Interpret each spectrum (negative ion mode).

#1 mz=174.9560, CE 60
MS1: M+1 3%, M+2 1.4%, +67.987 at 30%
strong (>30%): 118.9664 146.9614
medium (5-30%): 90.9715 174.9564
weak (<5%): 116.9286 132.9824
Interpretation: Probably not a sample metabolite as such: calcium adduct ion, CaC3H3O6-. RT 8.6 min.

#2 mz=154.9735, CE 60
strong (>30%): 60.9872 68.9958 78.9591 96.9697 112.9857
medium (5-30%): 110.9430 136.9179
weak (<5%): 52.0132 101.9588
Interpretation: Reads as inorganic or metal-containing ion. RT 8.7 min.

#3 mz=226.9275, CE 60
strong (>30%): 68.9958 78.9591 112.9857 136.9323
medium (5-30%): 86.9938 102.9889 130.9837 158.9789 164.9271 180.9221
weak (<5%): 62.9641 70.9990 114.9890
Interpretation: Reads as inorganic or metal-containing ion. The spectrum may be mixed. RT 8.6 min.

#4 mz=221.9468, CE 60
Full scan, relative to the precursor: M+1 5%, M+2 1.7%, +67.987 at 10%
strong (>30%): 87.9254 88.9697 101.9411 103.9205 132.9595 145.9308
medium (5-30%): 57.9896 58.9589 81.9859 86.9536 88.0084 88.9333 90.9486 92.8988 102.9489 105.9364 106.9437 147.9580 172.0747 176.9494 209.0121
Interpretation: Reads as inorganic or metal-containing ion. RT 8.5 min.

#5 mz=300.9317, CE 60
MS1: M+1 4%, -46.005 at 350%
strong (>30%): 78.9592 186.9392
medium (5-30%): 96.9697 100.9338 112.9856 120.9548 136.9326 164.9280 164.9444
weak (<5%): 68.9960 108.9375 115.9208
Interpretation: Reads as inorganic or metal-containing ion. RT 8.6 min.

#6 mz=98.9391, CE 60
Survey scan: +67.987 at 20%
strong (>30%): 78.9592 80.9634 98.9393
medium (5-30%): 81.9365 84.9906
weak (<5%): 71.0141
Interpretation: Reads as inorganic or metal-containing ion. RT 8.2 min.

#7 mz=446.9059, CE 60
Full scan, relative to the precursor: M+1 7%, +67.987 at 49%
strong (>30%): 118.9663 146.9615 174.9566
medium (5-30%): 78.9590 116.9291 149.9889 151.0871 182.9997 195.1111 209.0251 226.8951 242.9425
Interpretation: Reads as inorganic or metal-containing ion. RT 7.8 min.

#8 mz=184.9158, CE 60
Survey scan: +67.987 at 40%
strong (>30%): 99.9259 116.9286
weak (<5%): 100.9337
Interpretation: Reads as inorganic or metal-containing ion. RT 8.1 min.

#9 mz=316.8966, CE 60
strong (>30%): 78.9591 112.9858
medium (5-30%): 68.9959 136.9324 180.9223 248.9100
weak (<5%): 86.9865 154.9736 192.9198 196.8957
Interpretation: Reads as inorganic or metal-containing ion. The spectrum may be mixed. RT 8.4 min.

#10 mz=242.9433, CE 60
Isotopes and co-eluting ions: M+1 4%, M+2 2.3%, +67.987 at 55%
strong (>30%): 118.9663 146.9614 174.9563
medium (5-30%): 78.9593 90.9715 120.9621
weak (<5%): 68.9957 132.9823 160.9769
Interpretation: Reads as inorganic or metal-containing ion. RT 8.0 min.

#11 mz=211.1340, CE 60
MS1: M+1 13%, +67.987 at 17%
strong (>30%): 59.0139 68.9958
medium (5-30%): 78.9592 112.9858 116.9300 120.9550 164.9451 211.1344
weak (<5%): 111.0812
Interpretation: Best ion formula, uncertain: C12H19O3-. RT 7.8 min.
Structure candidates for C12H20O3 [M-H]-, most likely first: 17% Dihydrojasmonic Acid, CCCCCC1C(=O)CCC1CC(=O)O; 83% none of these

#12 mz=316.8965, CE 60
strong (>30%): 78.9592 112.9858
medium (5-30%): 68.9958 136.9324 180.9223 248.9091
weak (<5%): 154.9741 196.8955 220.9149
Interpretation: Reads as inorganic or metal-containing ion. The spectrum may be mixed. RT 7.9 min.

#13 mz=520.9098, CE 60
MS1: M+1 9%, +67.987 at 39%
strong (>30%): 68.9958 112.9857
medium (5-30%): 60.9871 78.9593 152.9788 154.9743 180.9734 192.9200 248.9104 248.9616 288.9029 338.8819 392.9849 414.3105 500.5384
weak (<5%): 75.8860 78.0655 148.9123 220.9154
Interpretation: Reads as inorganic or metal-containing ion. RT 8.7 min.

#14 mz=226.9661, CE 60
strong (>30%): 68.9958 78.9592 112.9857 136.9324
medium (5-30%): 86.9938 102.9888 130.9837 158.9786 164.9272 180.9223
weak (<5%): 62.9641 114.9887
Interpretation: Reads as inorganic or metal-containing ion. The spectrum may be mixed. RT 8.5 min.

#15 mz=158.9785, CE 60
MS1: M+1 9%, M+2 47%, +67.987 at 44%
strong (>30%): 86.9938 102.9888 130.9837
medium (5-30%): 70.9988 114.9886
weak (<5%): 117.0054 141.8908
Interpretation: Probably not a sample metabolite as such: magnesium adduct ion, MgC3H3O6-. RT 8.4 min.

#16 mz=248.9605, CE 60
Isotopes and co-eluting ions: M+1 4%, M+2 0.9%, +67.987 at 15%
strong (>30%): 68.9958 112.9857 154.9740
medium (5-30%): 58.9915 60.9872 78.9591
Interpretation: Reads as inorganic or metal-containing ion. RT 8.7 min.

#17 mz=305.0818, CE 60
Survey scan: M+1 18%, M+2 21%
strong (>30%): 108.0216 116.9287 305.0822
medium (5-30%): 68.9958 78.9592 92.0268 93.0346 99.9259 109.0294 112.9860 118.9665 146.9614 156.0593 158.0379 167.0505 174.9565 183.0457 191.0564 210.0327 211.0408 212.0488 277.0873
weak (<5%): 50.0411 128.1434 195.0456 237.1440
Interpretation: Fragment formulas: 277.0873 C18H13O3-, 211.0408 C13H7O3-, 183.0457 C12H7O2-, 93.0346 C6H5O-. Likely formula C19H14O4 ([M-H]-, ion C19H13O4-). RT 8.0 min.

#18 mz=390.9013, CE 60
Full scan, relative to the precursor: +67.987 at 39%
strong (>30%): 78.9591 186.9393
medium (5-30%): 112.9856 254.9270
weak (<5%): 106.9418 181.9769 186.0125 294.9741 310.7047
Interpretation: Reads as inorganic or metal-containing ion. RT 7.9 min.

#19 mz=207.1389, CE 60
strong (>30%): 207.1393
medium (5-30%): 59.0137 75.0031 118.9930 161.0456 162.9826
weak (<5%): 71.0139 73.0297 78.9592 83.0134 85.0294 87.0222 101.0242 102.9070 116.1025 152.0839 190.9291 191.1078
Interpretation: Likely formula C13H20O2 ([M-H]-, ion C13H19O2-). The spectrum may be mixed. RT 8.4 min.

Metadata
Instrument: Thermo Q Exactive Orbitrap
Study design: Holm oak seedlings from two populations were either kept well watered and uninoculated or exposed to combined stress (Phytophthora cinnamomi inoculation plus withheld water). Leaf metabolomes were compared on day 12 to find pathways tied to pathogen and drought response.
This injection: method: negative mode; material: salicylic acid, abscisic acid, jasmonic acid, hydroxytyrosol mix; run type: standard; chromatography: Reversed phase; ACQUITY UPLC BEH C18 (100 x 2.1mm,1.7um)
Data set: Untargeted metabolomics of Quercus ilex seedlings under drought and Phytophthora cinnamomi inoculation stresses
